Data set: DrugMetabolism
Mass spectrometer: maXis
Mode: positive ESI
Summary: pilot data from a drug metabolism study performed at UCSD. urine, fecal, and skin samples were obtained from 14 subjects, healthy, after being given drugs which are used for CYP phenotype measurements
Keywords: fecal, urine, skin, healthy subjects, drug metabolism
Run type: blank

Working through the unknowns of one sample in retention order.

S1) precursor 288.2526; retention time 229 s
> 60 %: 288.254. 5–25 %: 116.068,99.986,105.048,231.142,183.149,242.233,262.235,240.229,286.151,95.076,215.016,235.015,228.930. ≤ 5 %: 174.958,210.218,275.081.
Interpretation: Best ion formula, uncertain: C16H34NO3+. A better scan would help confirm this.

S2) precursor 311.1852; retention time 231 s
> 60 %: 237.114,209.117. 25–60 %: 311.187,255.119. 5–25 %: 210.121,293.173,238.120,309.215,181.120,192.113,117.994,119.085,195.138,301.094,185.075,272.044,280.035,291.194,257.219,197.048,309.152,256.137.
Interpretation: Best ion formula, uncertain: C17H27O5+. A better scan would help confirm this.
Annotated peaks: 119.085 = C9H11+; 181.120 = C11H17O2+; 195.138 = C12H19O2+; 209.117 = C12H17O3+; 237.114 = C13H17O4+ (loss of C4H10O); 255.119 = C13H19O5+ (loss of C4H8); 293.173 = C17H25O4+ (loss of H2O); 311.187 = C17H27O5+ precursor

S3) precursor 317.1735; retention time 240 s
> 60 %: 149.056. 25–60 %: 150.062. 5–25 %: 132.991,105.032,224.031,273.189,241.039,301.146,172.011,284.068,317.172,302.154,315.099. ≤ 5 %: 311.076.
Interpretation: Best ion formula, uncertain: C19H25O4+. A better scan would help confirm this. Much of the strong signal is not assigned to this ion.

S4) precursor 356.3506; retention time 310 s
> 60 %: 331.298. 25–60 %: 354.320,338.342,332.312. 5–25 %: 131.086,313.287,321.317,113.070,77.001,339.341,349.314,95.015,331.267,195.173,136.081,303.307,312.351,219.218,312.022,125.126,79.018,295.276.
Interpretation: Best ion formula, uncertain: C22H46NO2+. Much of the strong signal is not assigned to this ion.

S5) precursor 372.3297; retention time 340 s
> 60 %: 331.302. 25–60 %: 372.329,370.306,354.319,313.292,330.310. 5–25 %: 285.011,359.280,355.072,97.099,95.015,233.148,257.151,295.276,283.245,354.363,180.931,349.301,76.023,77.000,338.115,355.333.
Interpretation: Neutral losses: H2O to 354.319. Low-mass fragments fit 97.099 C7H13+. Ranked ion formulas (unconfirmed): C25H42NO+, score 0.27.
